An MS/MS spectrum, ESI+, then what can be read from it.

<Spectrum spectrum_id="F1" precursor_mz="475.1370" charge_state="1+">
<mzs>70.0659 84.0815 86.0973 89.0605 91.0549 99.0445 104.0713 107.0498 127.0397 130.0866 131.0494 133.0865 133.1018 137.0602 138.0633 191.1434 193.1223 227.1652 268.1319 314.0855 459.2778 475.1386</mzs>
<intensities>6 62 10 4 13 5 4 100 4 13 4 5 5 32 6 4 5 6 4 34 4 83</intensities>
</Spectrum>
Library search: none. No formula scored well. Low-mass fragments fit 133.1018 C10H13+, 130.0866 C6H12NO2+, 107.0498 C7H7O+, 99.0445 C5H7O2+, 91.0549 C7H7+, 86.0973 C5H12N+, 84.0815 C5H10N+, 70.0659 C4H8N+. Commonly read as 84.0815 (lysine or pipecolate immonium), though other structures fit. tR 10.7 min.

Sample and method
Species: Cyrtopodium glutiniferum
Mass spectrometer: Q Exactive Plus
Study design: Extracts of the orchid Cyrtopodium glutiniferum from the Brazilian Atlantic Forest were profiled by LC-MS for bioprospecting of potentially therapeutic compounds. Runs come from two sample groups, each with three samples injected in triplicate.
Preparation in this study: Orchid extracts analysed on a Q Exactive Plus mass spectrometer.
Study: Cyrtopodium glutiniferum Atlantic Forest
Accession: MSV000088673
